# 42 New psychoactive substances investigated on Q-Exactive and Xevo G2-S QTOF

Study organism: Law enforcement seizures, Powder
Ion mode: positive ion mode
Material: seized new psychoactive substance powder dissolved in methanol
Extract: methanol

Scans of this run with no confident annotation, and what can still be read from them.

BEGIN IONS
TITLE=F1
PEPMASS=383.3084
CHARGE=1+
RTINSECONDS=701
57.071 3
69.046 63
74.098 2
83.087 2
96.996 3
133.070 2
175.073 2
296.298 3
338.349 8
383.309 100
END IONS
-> Fragments with one fitting formula: 69.046 C3H5N2+, 57.071 C4H9+. Candidate ion formulas, none certain: C22H43N2OS+ 0.17. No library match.

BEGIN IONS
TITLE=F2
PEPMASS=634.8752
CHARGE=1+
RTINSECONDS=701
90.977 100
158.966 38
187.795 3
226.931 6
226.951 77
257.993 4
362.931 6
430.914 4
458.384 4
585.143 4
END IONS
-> Likely inorganic or metal-containing ion. Confidence 0.80.

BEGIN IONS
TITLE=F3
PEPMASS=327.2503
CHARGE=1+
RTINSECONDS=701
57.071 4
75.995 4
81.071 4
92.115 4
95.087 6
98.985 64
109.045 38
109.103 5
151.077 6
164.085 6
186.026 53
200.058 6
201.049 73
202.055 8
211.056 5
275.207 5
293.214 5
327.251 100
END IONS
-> Fragments with one fitting formula: 109.103 C8H13+, 95.087 C7H11+, 81.071 C6H9+, 57.071 C4H9+. Formula: undetermined. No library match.
